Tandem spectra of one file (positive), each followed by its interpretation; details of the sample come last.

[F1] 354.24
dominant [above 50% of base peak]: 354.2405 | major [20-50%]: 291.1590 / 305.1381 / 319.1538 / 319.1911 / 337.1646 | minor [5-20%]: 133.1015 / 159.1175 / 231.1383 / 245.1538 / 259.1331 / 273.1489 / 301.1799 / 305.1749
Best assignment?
By mass alone: 159.1175 C12H15+, 133.1015 C10H13+. It comes off at 7.8 min.

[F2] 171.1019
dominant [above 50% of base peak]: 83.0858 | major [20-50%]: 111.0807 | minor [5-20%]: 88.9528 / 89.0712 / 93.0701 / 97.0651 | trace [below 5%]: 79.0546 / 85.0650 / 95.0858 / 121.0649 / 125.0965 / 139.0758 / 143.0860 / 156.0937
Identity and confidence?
By mass alone: 111.0807 C7H11O+, 97.0651 C6H9O+, 93.0701 C7H9+, 83.0858 C6H11+. It comes off at 8.2 min.

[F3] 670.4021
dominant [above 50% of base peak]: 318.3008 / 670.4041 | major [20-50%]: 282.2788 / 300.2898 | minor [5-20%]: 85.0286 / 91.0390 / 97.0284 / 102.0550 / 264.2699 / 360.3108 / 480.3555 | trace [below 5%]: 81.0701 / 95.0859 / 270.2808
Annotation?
By mass alone: 102.0550 C4H8NO2+, 97.0284 C5H5O2+, 91.0390 C3H7O3+, 85.0286 C4H5O2+. It comes off at 9.1 min.

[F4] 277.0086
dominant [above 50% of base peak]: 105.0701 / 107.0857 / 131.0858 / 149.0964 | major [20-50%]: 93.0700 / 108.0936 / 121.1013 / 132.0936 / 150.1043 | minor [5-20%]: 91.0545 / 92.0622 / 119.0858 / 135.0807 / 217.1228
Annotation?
No confident match or formula. It comes off at 9.1 min.

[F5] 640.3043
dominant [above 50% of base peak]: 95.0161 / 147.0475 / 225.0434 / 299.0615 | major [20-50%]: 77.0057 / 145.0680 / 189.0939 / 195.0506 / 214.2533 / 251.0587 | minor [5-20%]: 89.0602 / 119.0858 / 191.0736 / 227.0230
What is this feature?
By mass alone: 119.0858 C9H11+, 89.0602 C4H9O2+. It comes off at 9.2 min.

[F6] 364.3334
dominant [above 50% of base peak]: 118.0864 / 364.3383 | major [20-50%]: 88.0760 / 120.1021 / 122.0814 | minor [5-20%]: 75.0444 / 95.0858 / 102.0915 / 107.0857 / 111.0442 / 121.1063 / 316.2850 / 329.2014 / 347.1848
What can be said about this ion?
By mass alone: 122.0814 C4H12NO3+, 120.1021 C5H14NO2+, 118.0864 C5H12NO2+, 111.0442 C6H7O2+, 107.0857 C8H11+, 102.0915 C5H12NO+, 95.0858 C7H11+, 88.0760 C4H10NO+, 75.0444 C3H7O2+. It comes off at 9.4 min.

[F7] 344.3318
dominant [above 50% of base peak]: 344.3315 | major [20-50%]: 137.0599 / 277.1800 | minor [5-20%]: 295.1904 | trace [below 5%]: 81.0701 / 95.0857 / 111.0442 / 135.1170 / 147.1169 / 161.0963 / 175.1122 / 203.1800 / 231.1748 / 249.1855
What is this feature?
By mass alone: 147.1169 C11H15+, 137.0599 C8H9O2+, 135.1170 C10H15+, 111.0442 C6H7O2+, 95.0857 C7H11+, 81.0701 C6H9+. It comes off at 10.0 min.

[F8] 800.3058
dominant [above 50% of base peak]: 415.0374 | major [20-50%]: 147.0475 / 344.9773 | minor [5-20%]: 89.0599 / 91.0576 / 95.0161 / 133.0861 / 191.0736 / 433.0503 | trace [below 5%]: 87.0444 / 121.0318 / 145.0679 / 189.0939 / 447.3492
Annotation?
By mass alone: 133.0861 C6H13O3+, 89.0599 C4H9O2+. Possible markers: 89.0599 (polyethylene glycol unit). It comes off at 11.3 min.

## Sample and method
Source given for the study: environmental samples
MS platform: Q Exactive
Sample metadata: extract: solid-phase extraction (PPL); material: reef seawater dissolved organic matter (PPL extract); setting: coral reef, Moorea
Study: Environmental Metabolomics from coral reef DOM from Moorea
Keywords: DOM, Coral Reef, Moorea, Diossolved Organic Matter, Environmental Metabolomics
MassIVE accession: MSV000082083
